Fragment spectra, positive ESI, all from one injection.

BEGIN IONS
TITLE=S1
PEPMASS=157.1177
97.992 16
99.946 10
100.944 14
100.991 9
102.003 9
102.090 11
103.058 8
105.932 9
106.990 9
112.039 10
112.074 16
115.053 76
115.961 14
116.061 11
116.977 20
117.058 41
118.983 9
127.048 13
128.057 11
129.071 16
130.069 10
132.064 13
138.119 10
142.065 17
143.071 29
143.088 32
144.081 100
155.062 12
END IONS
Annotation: No confident match or formula. Elutes at 513 s.

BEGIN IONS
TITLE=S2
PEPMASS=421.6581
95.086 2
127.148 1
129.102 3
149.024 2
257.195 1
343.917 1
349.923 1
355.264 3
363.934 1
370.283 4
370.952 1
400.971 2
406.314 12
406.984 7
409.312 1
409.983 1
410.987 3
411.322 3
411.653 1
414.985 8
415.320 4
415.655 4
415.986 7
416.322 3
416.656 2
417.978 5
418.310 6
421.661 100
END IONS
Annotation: Low-mass fragments fit 127.148 C9H19+, 95.086 C7H11+. Elutes at 506 s.

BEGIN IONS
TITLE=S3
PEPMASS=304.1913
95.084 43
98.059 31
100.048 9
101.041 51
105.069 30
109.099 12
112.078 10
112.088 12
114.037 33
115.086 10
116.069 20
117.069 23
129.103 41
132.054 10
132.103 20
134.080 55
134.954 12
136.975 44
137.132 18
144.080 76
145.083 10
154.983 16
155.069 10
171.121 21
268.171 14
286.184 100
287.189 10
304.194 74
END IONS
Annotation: Precursor loses 2 H2O to 268.171. Formula candidates: C15H30NO3S+ 0.68. Top candidate: [M+H]+ of C15H29NO3S. If C15H30NO3S+: main product ions: 286.184 C15H28NO2S+, 268.171 C15H26NOS+, 171.121 C10H19S+, 155.069 C8H11O3+, 137.132 C10H17+, 134.080 C5H12NO3+, 132.103 C6H14NO2+, 117.069 C9H9+, 116.069 C5H10NO2+, 114.037 C5H8NS+, 109.099 C8H13+, 105.069 C8H9+, 101.041 C5H9S+, 98.059 C5H8NO+, 95.084 C7H11+. Elutes at 507 s.

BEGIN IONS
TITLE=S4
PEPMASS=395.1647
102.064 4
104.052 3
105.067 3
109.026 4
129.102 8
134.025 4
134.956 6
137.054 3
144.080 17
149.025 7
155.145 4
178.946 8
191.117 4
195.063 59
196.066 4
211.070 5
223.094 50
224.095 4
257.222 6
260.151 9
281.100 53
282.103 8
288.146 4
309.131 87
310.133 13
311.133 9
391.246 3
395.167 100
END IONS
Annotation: Ion C18H28NaO8+, likely [M+Na]+ of C18H28O8; structure open. Elutes at 519 s.
Peak assignments: 395.167 precursor; 109.026 C4H6NaO2+
Candidates for C18H28O8 [M+Na]+, with the chance of each: CC1CCCC(=O)OC(C)CC(=O)OC(C)CC(=O)OC(C)CC(=O)O1 (in silico), p=0.15; not listed, p=0.85

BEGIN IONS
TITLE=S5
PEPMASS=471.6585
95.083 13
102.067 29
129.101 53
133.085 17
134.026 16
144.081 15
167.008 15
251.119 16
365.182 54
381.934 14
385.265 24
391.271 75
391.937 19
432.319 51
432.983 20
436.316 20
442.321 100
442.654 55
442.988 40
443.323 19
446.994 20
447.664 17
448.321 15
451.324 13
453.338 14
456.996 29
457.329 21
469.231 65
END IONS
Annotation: Unknown. Elutes at 483 s.

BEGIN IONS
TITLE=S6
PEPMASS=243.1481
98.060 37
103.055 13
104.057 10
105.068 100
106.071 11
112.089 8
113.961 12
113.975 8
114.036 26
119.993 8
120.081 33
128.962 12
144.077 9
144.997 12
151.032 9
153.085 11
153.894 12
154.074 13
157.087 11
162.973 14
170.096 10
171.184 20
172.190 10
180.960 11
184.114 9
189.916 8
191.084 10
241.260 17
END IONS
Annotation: Ion formula probably C15H19N2O+. Elutes at 528 s.
Peak assignments: 170.096 C12H12N+ (loss of C3H7NO); 120.081 C8H10N+; 105.068 C8H9+; 103.055 C8H7+; 98.060 C5H8NO+

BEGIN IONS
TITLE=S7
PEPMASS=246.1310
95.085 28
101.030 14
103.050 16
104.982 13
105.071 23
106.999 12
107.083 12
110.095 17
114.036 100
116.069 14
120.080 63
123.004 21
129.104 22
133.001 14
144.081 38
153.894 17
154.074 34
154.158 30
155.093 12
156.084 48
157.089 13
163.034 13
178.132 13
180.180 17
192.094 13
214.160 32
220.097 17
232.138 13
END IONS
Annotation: Low-mass fragments fit 116.069 C5H10NO2+. Formula candidates: C15H20NS+ 0.48. Elutes at 511 s.

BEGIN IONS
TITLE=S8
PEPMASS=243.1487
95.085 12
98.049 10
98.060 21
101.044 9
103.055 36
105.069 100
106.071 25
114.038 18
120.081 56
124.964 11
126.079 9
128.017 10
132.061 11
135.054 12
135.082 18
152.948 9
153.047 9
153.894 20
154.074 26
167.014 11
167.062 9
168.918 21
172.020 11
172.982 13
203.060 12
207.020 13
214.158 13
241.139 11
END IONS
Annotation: Ion formula probably C15H19N2O+. This scan alone may not settle the call. Elutes at 533 s.

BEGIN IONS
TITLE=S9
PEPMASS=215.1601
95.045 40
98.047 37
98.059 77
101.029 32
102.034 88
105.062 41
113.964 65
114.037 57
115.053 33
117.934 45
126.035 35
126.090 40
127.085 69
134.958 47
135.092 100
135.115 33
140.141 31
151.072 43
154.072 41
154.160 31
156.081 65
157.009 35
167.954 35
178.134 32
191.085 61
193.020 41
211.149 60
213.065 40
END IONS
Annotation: Low-mass fragments fit 154.160 C10H20N+, 140.141 C9H18N+. Elutes at 526 s.

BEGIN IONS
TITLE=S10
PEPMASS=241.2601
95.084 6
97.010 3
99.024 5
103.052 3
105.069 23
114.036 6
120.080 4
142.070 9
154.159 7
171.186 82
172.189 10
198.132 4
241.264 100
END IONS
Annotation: Formula candidates: C15H33N2+ 0.16. Elutes at 501 s.

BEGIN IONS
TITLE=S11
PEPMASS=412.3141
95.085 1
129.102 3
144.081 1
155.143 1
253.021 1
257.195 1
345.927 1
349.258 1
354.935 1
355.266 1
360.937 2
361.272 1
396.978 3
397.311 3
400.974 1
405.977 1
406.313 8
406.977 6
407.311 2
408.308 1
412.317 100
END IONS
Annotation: The ion is C22H42N3O4+. This ion alone may not settle the call. Elutes at 480 s.

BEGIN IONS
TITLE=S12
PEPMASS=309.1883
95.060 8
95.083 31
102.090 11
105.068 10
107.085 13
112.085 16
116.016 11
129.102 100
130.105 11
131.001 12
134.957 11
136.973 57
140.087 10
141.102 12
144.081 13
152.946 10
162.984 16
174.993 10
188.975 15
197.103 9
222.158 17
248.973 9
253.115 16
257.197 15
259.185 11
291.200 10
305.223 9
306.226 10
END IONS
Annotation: No confident match or formula. Elutes at 534 s.

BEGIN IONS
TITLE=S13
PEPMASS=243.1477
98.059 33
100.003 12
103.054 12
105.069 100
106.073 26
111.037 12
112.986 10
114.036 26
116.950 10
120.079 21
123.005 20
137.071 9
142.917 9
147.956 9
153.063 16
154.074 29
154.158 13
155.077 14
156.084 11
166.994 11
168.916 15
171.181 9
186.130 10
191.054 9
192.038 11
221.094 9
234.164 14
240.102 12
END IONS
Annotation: Ion formula probably C15H19N2O+. Much of the strong signal is not assigned to this ion. Elutes at 555 s.

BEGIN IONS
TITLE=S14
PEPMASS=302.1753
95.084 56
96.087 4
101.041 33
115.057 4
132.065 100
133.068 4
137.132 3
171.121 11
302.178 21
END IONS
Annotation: Formula candidates: C15H28NO3S+ 0.70. Top candidate: [M+H]+ of C15H27NO3S. If C15H28NO3S+: fragment formulas: 171.121 C10H19S+, 132.065 C5H10NO3+, 115.057 C6H11S+, 101.041 C5H9S+, 95.084 C7H11+. Elutes at 525 s.

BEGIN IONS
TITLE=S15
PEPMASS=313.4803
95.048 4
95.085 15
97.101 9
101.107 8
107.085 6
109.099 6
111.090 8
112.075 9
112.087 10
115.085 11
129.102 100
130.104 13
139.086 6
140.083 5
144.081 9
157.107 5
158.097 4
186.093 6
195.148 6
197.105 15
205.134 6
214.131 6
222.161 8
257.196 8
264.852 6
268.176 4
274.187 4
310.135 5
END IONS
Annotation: Low-mass fragments fit 101.107 C5H13N2+, 97.101 C7H13+. Elutes at 492 s.

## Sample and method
Species: Photorhabdus or Xenorhabdus
Mass spectrometer: impact
Preparation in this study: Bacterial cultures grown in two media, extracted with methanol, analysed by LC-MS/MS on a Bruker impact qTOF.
Method: Bruker impact qTOF LC-MS/MS
Extract: methanol
Material: bacterial culture extract
Study: PhotoXeno Thai screen
Keywords: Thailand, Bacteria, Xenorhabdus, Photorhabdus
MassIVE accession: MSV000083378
